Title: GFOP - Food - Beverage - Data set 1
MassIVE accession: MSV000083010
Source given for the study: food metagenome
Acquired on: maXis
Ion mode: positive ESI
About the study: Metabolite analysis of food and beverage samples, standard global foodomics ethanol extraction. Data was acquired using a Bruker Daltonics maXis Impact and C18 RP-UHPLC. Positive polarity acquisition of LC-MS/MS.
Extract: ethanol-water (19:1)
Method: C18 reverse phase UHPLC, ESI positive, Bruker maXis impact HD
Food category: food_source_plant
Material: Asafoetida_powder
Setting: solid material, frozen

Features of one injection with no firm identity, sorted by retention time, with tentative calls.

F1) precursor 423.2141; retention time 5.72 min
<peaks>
  <Peak moz="137.0569" int="0.01" ann="C6H10NaO2+"/>
  <Peak moz="163.0379" int="0.03"/>
  <Peak moz="177.0541" int="0.01" ann="C10H9O3+"/>
  <Peak moz="185.0206" int="0.25" ann="C9H6NaO3+"/>
  <Peak moz="186.0247" int="0.02"/>
  <Peak moz="203.0318" int="0.02" ann="C9H8NaO4+"/>
  <Peak moz="255.1024" int="0.01"/>
  <Peak moz="405.2040" int="0.01"/>
  <Peak moz="423.2130" int="1.00" ann="C24H32NaO5+ precursor"/>
</peaks>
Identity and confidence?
Tentatively CC1(O)CCC2C(C)(C)C(O)CCC2(C)C1COc1ccc2ccc(=O)oc2c1 or a related isomer (C24H32O5, [M+Na]+). Confidence 0.60.
Candidates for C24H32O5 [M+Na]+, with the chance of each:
  CC1(O)CCC2C(C)(C)C(O)CCC2(C)C1COc1ccc2ccc(=O)oc2c1: 0.10
  CC(=CCOc1ccc2ccc(=O)oc2c1)CCC1C(C)(O)CCC(O)C1(C)C: 0.06
  10'R-karatavicinol, CC(=CCOc1ccc2ccc(=O)oc2c1)CCC=C(C)CCC(O)C(C)(C)O: 0.04
  other: 0.80

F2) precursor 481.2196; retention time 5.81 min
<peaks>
  <Peak moz="109.0624" int="0.05" ann="C5H10NaO+"/>
  <Peak moz="163.0371" int="0.02"/>
  <Peak moz="167.0681" int="0.04" ann="C7H12NaO3+"/>
  <Peak moz="175.1096" int="0.02" ann="C10H16NaO+"/>
  <Peak moz="185.0213" int="0.14" ann="C9H6NaO3+"/>
  <Peak moz="193.1205" int="0.07"/>
  <Peak moz="251.1255" int="0.20" ann="C12H20NaO4+"/>
  <Peak moz="252.1315" int="0.16"/>
  <Peak moz="253.0868" int="0.02"/>
  <Peak moz="253.1351" int="0.05"/>
  <Peak moz="259.1657" int="0.05" ann="C15H24NaO2+"/>
  <Peak moz="301.1770" int="0.03" ann="C17H26NaO3+"/>
  <Peak moz="319.1879" int="0.10" ann="C17H28NaO4+"/>
  <Peak moz="320.1893" int="0.03"/>
  <Peak moz="421.1989" int="0.20"/>
  <Peak moz="422.2043" int="0.07"/>
  <Peak moz="479.1991" int="0.02"/>
  <Peak moz="481.2202" int="1.00" ann="C26H34NaO7+ precursor"/>
</peaks>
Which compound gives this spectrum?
C26H34NaO7+; most likely C26H34O7 as [M+Na]+. No structure assigned. Confidence 0.83.
Candidates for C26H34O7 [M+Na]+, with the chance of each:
  CC(=O)OC(CCC(C)=CC(O)CC(C)=CCOc1ccc2ccc(=O)oc2c1)C(C)(C)O (in silico): 0.11
  CC(=O)OC(CCC(C)(C)O)C(C)=CC(O)CC(C)=CCOc1ccc2ccc(=O)oc2c1: 0.03
  other: 0.86

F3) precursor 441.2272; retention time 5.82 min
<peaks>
  <Peak moz="105.0699" int="0.13" ann="C8H9+"/>
  <Peak moz="107.0861" int="0.04" ann="C8H11+"/>
  <Peak moz="119.0857" int="0.07" ann="C9H11+"/>
  <Peak moz="121.0996" int="0.04"/>
  <Peak moz="123.1157" int="0.05" ann="C9H15+"/>
  <Peak moz="133.1006" int="0.16"/>
  <Peak moz="145.0282" int="0.07" ann="C9H5O2+"/>
  <Peak moz="145.1005" int="0.14" ann="C11H13+"/>
  <Peak moz="146.1043" int="0.06"/>
  <Peak moz="147.1157" int="0.18" ann="C11H15+"/>
  <Peak moz="159.1169" int="0.18" ann="C12H15+"/>
  <Peak moz="163.0388" int="1.00"/>
  <Peak moz="164.0412" int="0.11"/>
  <Peak moz="177.0532" int="0.13" ann="C10H9O3+"/>
  <Peak moz="201.1645" int="0.09"/>
  <Peak moz="215.0697" int="0.06" ann="C13H11O3+"/>
  <Peak moz="439.2089" int="0.13"/>
</peaks>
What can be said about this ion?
C26H33O6+; most likely C26H32O6 as [M+H]+. No structure assigned. Confidence 0.87.

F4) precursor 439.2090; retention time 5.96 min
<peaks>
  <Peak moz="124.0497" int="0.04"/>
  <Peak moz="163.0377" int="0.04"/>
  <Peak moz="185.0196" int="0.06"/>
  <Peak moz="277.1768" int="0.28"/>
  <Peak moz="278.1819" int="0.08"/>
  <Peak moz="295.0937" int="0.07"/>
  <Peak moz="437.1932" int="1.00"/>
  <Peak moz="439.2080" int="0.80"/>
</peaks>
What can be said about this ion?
C24H32NaO6+; most likely C24H32O6 as [M+Na]+. No structure assigned.

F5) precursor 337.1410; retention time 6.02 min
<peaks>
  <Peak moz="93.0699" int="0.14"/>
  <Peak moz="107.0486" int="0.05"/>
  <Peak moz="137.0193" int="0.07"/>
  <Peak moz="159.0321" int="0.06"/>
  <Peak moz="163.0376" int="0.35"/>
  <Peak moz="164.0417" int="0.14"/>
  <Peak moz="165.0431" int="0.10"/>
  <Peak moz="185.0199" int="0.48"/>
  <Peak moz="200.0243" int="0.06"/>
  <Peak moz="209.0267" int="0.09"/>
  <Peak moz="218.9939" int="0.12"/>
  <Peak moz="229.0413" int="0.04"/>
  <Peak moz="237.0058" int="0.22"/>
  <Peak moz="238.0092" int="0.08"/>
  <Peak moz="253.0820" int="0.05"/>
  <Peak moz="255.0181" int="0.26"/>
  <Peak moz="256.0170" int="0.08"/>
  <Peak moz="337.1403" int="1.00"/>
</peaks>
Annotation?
C19H22NaO4+; most likely C19H22O4 as [M+Na]+. No structure assigned.

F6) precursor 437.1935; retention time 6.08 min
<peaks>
  <Peak moz="121.0620" int="0.04" ann="C6H10NaO+"/>
  <Peak moz="124.0491" int="0.01"/>
  <Peak moz="151.0715" int="0.02"/>
  <Peak moz="163.0387" int="0.01"/>
  <Peak moz="165.0885" int="0.02" ann="C8H14NaO2+"/>
  <Peak moz="166.0958" int="0.01"/>
  <Peak moz="180.1115" int="0.06"/>
  <Peak moz="185.0197" int="0.02" ann="C9H6NaO3+"/>
  <Peak moz="209.1135" int="0.02" ann="C10H18NaO3+"/>
  <Peak moz="210.1222" int="0.02"/>
  <Peak moz="261.1447" int="0.01" ann="C14H22NaO3+"/>
  <Peak moz="275.1617" int="0.04" ann="C15H24NaO3+"/>
  <Peak moz="276.1687" int="0.07"/>
  <Peak moz="277.1764" int="0.10"/>
  <Peak moz="278.1830" int="0.03"/>
  <Peak moz="295.0939" int="0.04" ann="C16H16NaO4+"/>
  <Peak moz="405.1648" int="0.01"/>
  <Peak moz="437.1929" int="1.00" ann="C24H30NaO6+ precursor"/>
</peaks>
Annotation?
C24H30NaO6+; most likely C24H30O6 as [M+Na]+. No structure assigned. Confidence 0.98.

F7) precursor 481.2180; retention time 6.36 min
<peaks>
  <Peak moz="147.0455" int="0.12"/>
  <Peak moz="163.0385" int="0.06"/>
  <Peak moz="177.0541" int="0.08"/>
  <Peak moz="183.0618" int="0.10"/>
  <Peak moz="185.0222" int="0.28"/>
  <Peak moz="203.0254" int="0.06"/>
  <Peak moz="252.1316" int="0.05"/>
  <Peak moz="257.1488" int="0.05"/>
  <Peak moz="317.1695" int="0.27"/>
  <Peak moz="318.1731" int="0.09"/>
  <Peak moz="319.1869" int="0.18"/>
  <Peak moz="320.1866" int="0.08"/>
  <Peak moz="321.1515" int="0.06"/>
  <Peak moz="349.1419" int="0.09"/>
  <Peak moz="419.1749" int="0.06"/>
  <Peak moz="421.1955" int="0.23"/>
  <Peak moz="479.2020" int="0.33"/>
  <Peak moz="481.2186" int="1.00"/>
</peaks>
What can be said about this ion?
Best ion formula, uncertain: C26H34NaO7+. This scan alone may not settle the call.

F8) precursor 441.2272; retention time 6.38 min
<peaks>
  <Peak moz="95.0494" int="0.04" ann="C6H7O+"/>
  <Peak moz="119.0870" int="0.04"/>
  <Peak moz="133.1010" int="0.07"/>
  <Peak moz="145.0998" int="0.10"/>
  <Peak moz="147.1171" int="0.04" ann="C11H15+"/>
  <Peak moz="159.1155" int="0.09" ann="C12H15+"/>
  <Peak moz="163.0385" int="1.00"/>
  <Peak moz="164.0421" int="0.09"/>
  <Peak moz="173.1324" int="0.05" ann="C13H17+"/>
  <Peak moz="175.0382" int="0.04" ann="C10H7O3+"/>
  <Peak moz="201.1640" int="0.13" ann="C15H21+"/>
  <Peak moz="438.1938" int="0.05"/>
  <Peak moz="439.2084" int="0.41"/>
</peaks>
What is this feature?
C26H33O6+; most likely C26H32O6 as [M+H]+. No structure assigned. Confidence 0.87.

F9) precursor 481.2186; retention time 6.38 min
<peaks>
  <Peak moz="145.0276" int="0.03" ann="C9H5O2+"/>
  <Peak moz="163.0381" int="0.07"/>
  <Peak moz="177.0535" int="0.04" ann="C10H9O3+"/>
  <Peak moz="184.0740" int="0.04"/>
  <Peak moz="185.0201" int="0.19" ann="C9H6NaO3+"/>
  <Peak moz="252.1322" int="0.04"/>
  <Peak moz="257.1505" int="0.04" ann="C15H22NaO2+"/>
  <Peak moz="259.1692" int="0.06" ann="C17H23O2+"/>
  <Peak moz="317.1732" int="0.13" ann="C19H25O4+"/>
  <Peak moz="319.1859" int="0.22"/>
  <Peak moz="320.1874" int="0.05"/>
  <Peak moz="321.1423" int="0.04"/>
  <Peak moz="403.1904" int="0.07" ann="C26H27O4+ (H7NaO3 lost)"/>
  <Peak moz="419.1811" int="0.05" ann="C24H28NaO5+ (C2H6O2 lost)"/>
  <Peak moz="421.1971" int="0.28" ann="C24H30NaO5+ (C2H4O2 lost)"/>
  <Peak moz="422.2024" int="0.06"/>
  <Peak moz="479.2049" int="0.10"/>
  <Peak moz="481.2201" int="1.00" ann="C26H34NaO7+ precursor"/>
</peaks>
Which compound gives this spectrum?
Best ion formula, uncertain: C26H34NaO7+. This scan alone may not settle the call. Confidence 0.73.

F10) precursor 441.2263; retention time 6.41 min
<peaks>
  <Peak moz="107.0842" int="0.05"/>
  <Peak moz="109.1006" int="0.05" ann="C8H13+"/>
  <Peak moz="119.0871" int="0.05"/>
  <Peak moz="133.1010" int="0.07"/>
  <Peak moz="145.1002" int="0.11" ann="C11H13+"/>
  <Peak moz="159.1165" int="0.10" ann="C12H15+"/>
  <Peak moz="163.0387" int="1.00"/>
  <Peak moz="164.0417" int="0.08"/>
  <Peak moz="201.1628" int="0.17" ann="C15H21+"/>
  <Peak moz="215.0678" int="0.04"/>
  <Peak moz="438.1983" int="0.05"/>
  <Peak moz="439.2094" int="0.27"/>
</peaks>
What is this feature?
C26H33O6+; most likely C26H32O6 as [M+H]+. No structure assigned. Confidence 0.88.

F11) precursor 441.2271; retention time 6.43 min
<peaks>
  <Peak moz="95.0494" int="0.16" ann="C6H7O+"/>
  <Peak moz="109.1013" int="0.28" ann="C8H13+"/>
  <Peak moz="123.1170" int="0.12" ann="C9H15+"/>
  <Peak moz="133.1021" int="0.07"/>
  <Peak moz="145.0997" int="0.08"/>
  <Peak moz="147.1144" int="0.07"/>
  <Peak moz="149.1342" int="0.05"/>
  <Peak moz="159.1158" int="0.09" ann="C12H15+"/>
  <Peak moz="163.0387" int="1.00"/>
  <Peak moz="164.0425" int="0.12"/>
  <Peak moz="201.1633" int="0.11" ann="C15H21+"/>
  <Peak moz="203.1800" int="0.12"/>
  <Peak moz="215.0706" int="0.26" ann="C13H11O3+"/>
  <Peak moz="216.0754" int="0.05"/>
  <Peak moz="237.1838" int="0.06" ann="C15H25O2+"/>
  <Peak moz="257.0833" int="0.05"/>
  <Peak moz="383.2201" int="0.07" ann="C24H31O4+ (C2H2O2 lost)"/>
  <Peak moz="439.2079" int="0.10"/>
</peaks>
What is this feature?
C26H33O6+; most likely C26H32O6 as [M+H]+. No structure assigned. Confidence 0.85.

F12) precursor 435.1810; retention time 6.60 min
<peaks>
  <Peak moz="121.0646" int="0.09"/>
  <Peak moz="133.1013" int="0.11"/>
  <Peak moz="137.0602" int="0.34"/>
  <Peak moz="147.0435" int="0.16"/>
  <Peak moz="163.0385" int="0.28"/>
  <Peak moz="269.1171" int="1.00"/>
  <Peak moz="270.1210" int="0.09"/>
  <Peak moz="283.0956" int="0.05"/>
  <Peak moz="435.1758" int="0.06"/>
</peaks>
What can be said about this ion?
Fragments with one fitting formula: 121.0646 C8H9O+. Formula: undetermined. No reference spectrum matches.

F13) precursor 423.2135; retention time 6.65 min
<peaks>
  <Peak moz="145.1015" int="0.02" ann="C11H13+"/>
  <Peak moz="163.0387" int="0.13"/>
  <Peak moz="184.0122" int="0.03"/>
  <Peak moz="185.0210" int="0.37" ann="C9H6NaO3+"/>
  <Peak moz="186.0227" int="0.05"/>
  <Peak moz="192.1137" int="0.02"/>
  <Peak moz="194.1254" int="0.08"/>
  <Peak moz="203.0305" int="0.06" ann="C9H8NaO4+"/>
  <Peak moz="203.1778" int="0.02"/>
  <Peak moz="253.0761" int="0.03"/>
  <Peak moz="259.1671" int="0.05" ann="C15H24NaO2+"/>
  <Peak moz="260.1764" int="0.05"/>
  <Peak moz="261.1835" int="0.14" ann="C17H25O2+"/>
  <Peak moz="262.1857" int="0.03"/>
  <Peak moz="281.0782" int="0.11" ann="C15H14NaO4+"/>
  <Peak moz="421.1983" int="0.49"/>
  <Peak moz="423.2125" int="1.00" ann="C24H32NaO5+ precursor"/>
</peaks>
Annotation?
C24H32NaO5+; most likely C24H32O5 as [M+Na]+. No structure assigned. Class: Prenol lipids. Confidence 0.72.

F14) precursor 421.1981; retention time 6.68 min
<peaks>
  <Peak moz="95.0866" int="0.06"/>
  <Peak moz="109.0997" int="0.07"/>
  <Peak moz="133.1003" int="0.09"/>
  <Peak moz="145.0989" int="0.13"/>
  <Peak moz="147.1151" int="0.14"/>
  <Peak moz="159.1160" int="0.16" ann="C12H15+"/>
  <Peak moz="163.0383" int="0.84"/>
  <Peak moz="164.0420" int="0.15"/>
  <Peak moz="185.0222" int="0.19"/>
  <Peak moz="191.1030" int="0.07" ann="C10H16NaO2+"/>
  <Peak moz="203.1800" int="0.10"/>
  <Peak moz="253.0842" int="0.09"/>
  <Peak moz="259.1699" int="0.06"/>
  <Peak moz="261.1784" int="0.11"/>
  <Peak moz="281.0778" int="0.53" ann="C15H14NaO4+"/>
  <Peak moz="282.0792" int="0.07"/>
  <Peak moz="419.1859" int="0.12"/>
  <Peak moz="421.1986" int="1.00" ann="C24H30NaO5+ precursor"/>
</peaks>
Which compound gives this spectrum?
C24H30NaO5+; most likely C24H30O5 as [M+Na]+. No structure assigned. Confidence 0.82.
Candidates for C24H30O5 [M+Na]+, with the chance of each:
  Galbanic acid, CC(C)=C1CCC(C)C(C)(COc2ccc3ccc(=O)oc3c2)C1CCC(=O)O: 0.10
  Gumosin, CC1(O)C=CC2C(C)(C)C(O)CCC2(C)C1COc1ccc2ccc(=O)oc2c1: 0.03
  other: 0.87

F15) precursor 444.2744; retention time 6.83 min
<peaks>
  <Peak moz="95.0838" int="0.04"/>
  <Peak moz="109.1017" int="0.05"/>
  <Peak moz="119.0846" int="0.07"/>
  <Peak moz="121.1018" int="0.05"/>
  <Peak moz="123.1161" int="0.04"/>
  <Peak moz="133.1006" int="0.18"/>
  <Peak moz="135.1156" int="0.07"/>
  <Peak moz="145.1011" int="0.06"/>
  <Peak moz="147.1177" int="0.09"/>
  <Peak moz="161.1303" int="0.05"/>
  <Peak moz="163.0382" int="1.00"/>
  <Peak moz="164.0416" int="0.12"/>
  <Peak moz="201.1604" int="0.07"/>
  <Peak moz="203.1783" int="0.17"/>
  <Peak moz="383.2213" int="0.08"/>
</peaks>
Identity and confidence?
Fragments with one fitting formula: 145.1011 C11H13+. Formula: undetermined. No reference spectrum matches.

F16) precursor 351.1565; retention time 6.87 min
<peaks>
  <Peak moz="119.0838" int="0.04"/>
  <Peak moz="163.0388" int="0.17"/>
  <Peak moz="164.0440" int="0.09"/>
  <Peak moz="165.0441" int="0.04"/>
  <Peak moz="185.0208" int="0.31" ann="C9H6NaO3+"/>
  <Peak moz="237.0070" int="0.04"/>
  <Peak moz="351.1550" int="1.00" ann="C20H24NaO4+ precursor"/>
</peaks>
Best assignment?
Tentatively the lipid FA 11:1 ester of umbelliferone (C20H24O4, [M+Na]+). Confidence 0.59.

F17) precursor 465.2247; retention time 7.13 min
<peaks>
  <Peak moz="155.0063" int="0.02"/>
  <Peak moz="163.0398" int="0.05"/>
  <Peak moz="185.0206" int="0.38" ann="C9H6NaO3+"/>
  <Peak moz="186.0248" int="0.06"/>
  <Peak moz="203.0303" int="0.04" ann="C9H8NaO4+"/>
  <Peak moz="236.1378" int="0.05"/>
  <Peak moz="243.1694" int="0.03"/>
  <Peak moz="303.1924" int="0.19" ann="C17H28NaO3+"/>
  <Peak moz="304.1927" int="0.04"/>
  <Peak moz="405.2027" int="0.41" ann="C24H30NaO4+ (C2H4O2 lost)"/>
  <Peak moz="406.2068" int="0.11"/>
  <Peak moz="407.2102" int="0.02"/>
  <Peak moz="439.1831" int="0.03"/>
  <Peak moz="463.2059" int="0.04"/>
  <Peak moz="465.2244" int="1.00" ann="C26H34NaO6+ precursor"/>
</peaks>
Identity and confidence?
C26H34NaO6+; most likely C26H34O6 as [M+Na]+. No structure assigned. Class: Prenol lipids. Confidence 0.89.

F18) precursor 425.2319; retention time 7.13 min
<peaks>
  <Peak moz="95.0858" int="0.05" ann="C7H11+"/>
  <Peak moz="105.0702" int="0.07" ann="C8H9+"/>
  <Peak moz="107.0481" int="0.04" ann="C7H7O+"/>
  <Peak moz="107.0848" int="0.07" ann="C8H11+"/>
  <Peak moz="119.0861" int="0.08" ann="C9H11+"/>
  <Peak moz="133.0978" int="0.06"/>
  <Peak moz="135.1159" int="0.14" ann="C10H15+"/>
  <Peak moz="147.1167" int="0.13" ann="C11H15+"/>
  <Peak moz="161.1331" int="0.09"/>
  <Peak moz="163.0385" int="1.00"/>
  <Peak moz="164.0418" int="0.05"/>
  <Peak moz="203.0708" int="0.04"/>
  <Peak moz="203.1804" int="0.18"/>
  <Peak moz="204.1875" int="0.04"/>
  <Peak moz="205.0495" int="0.14" ann="C11H9O4+"/>
  <Peak moz="245.0792" int="0.04"/>
  <Peak moz="259.0941" int="0.08"/>
  <Peak moz="399.0397" int="0.05"/>
</peaks>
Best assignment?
C26H33O5+; most likely C26H32O5 as [M+H]+. No structure assigned. Class: Prenol lipids. Confidence 0.82.
Candidates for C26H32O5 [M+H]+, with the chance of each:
  CC(=O)OC1CCC(C)=C(CCC(C)=CCOc2ccc3ccc(=O)oc3c2)C1(C)C: 0.19
  C=C1CCC2C(C)(C)C(OC(C)=O)CCC2(C)C1COc1ccc2ccc(=O)oc2c1: 0.16
  C=C1CCC2C(C)(C)C(OC(C)=O)CCC2(C)C1COc1ccc2oc(=O)ccc2c1: 0.03
  other: 0.62

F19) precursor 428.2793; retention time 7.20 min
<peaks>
  <Peak moz="95.0850" int="0.05" ann="C7H11+"/>
  <Peak moz="105.0696" int="0.06" ann="C8H9+"/>
  <Peak moz="107.0862" int="0.04" ann="C8H11+"/>
  <Peak moz="109.1013" int="0.07" ann="C8H13+"/>
  <Peak moz="121.0989" int="0.06"/>
  <Peak moz="133.0995" int="0.11"/>
  <Peak moz="135.1157" int="0.16" ann="C10H15+"/>
  <Peak moz="147.1163" int="0.17" ann="C11H15+"/>
  <Peak moz="161.1330" int="0.06" ann="C12H17+"/>
  <Peak moz="163.0385" int="1.00"/>
  <Peak moz="164.0431" int="0.11"/>
  <Peak moz="203.1794" int="0.19" ann="C15H23+"/>
  <Peak moz="204.1806" int="0.05"/>
  <Peak moz="365.2079" int="0.04"/>
  <Peak moz="425.2690" int="0.05"/>
</peaks>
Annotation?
C26H38NO4+; most likely C26H34O4 as [M+NH4]+. No structure assigned. Confidence 0.88.

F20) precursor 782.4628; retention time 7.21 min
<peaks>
  <Peak moz="147.1164" int="0.04" ann="C11H15+"/>
  <Peak moz="163.0385" int="0.23"/>
  <Peak moz="203.1792" int="0.30" ann="C15H23+"/>
  <Peak moz="204.1825" int="0.05"/>
  <Peak moz="365.2111" int="0.33" ann="C24H29O3+"/>
  <Peak moz="366.2140" int="0.09"/>
  <Peak moz="383.2213" int="0.25" ann="C24H31O4+"/>
  <Peak moz="384.2253" int="0.07"/>
  <Peak moz="405.2035" int="1.00"/>
  <Peak moz="406.2076" int="0.10"/>
</peaks>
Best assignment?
C48H64NO8+; most likely C48H60O8 as [M+NH4]+. No structure assigned. Confidence 0.73.

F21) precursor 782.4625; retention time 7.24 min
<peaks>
  <Peak moz="163.0387" int="0.27"/>
  <Peak moz="203.1792" int="0.42" ann="C15H23+"/>
  <Peak moz="204.1826" int="0.06"/>
  <Peak moz="255.1014" int="0.08" ann="C16H15O3+"/>
  <Peak moz="269.1171" int="0.08" ann="C17H17O3+"/>
  <Peak moz="365.2110" int="0.44" ann="C24H29O3+"/>
  <Peak moz="366.2142" int="0.11"/>
  <Peak moz="383.2217" int="0.55" ann="C24H31O4+"/>
  <Peak moz="384.2252" int="0.15"/>
  <Peak moz="403.1885" int="0.07" ann="C26H27O4+"/>
  <Peak moz="405.2036" int="1.00"/>
  <Peak moz="406.2076" int="0.10"/>
</peaks>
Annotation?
Best ion formula, uncertain: C48H64NO8+. Confidence 0.74.

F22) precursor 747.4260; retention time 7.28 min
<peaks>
  <Peak moz="135.1161" int="0.13" ann="C10H15+"/>
  <Peak moz="147.1158" int="0.10" ann="C11H15+"/>
  <Peak moz="161.1324" int="0.05" ann="C12H17+"/>
  <Peak moz="163.0385" int="1.00"/>
  <Peak moz="164.0418" int="0.11"/>
  <Peak moz="203.1792" int="0.36" ann="C15H23+"/>
  <Peak moz="204.1825" int="0.07"/>
  <Peak moz="255.1003" int="0.04" ann="C16H15O3+"/>
  <Peak moz="269.1164" int="0.04" ann="C17H17O3+"/>
  <Peak moz="365.2107" int="0.23" ann="C24H29O3+"/>
  <Peak moz="365.2663" int="0.08"/>
  <Peak moz="366.2141" int="0.07"/>
  <Peak moz="381.2059" int="0.07" ann="C24H29O4+"/>
  <Peak moz="383.2230" int="0.07"/>
</peaks>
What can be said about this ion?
Best ion formula, uncertain: C48H59O7+. Another ion of the same compound would help confirm this. Confidence 0.82.

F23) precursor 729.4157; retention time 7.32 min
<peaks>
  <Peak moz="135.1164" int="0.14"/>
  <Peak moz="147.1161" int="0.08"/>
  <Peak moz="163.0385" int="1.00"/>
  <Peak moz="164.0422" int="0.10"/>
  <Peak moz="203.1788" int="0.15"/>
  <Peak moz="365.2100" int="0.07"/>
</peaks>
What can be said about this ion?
Fragments with one fitting formula: 147.1161 C11H15+, 135.1164 C10H15+. Formula: undetermined. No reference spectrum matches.

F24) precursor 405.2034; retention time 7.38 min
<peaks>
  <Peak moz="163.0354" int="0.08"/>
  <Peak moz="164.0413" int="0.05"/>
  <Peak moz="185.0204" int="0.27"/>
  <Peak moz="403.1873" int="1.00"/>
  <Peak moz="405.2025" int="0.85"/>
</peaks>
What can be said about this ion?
Best ion formula, uncertain: C24H30NaO4+.

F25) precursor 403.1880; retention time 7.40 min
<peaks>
  <Peak moz="107.0851" int="0.04" ann="C8H11+"/>
  <Peak moz="135.1166" int="0.03" ann="C10H15+"/>
  <Peak moz="147.1151" int="0.04"/>
  <Peak moz="163.0382" int="0.75"/>
  <Peak moz="164.0429" int="0.13"/>
  <Peak moz="165.0446" int="0.04"/>
  <Peak moz="185.0215" int="0.25"/>
  <Peak moz="203.1793" int="0.03" ann="C15H23+"/>
  <Peak moz="209.0257" int="0.03"/>
  <Peak moz="300.1015" int="0.03"/>
  <Peak moz="403.1867" int="1.00" ann="C24H28NaO4+ precursor"/>
</peaks>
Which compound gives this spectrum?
Best ion formula, uncertain: C24H28NaO4+. Confidence 0.67.
Candidates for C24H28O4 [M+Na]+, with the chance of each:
  Conferone, CC1=CCC2C(C)(C)C(=O)CCC2(C)C1COc1ccc2ccc(=O)oc2c1: 0.17
  other: 0.83
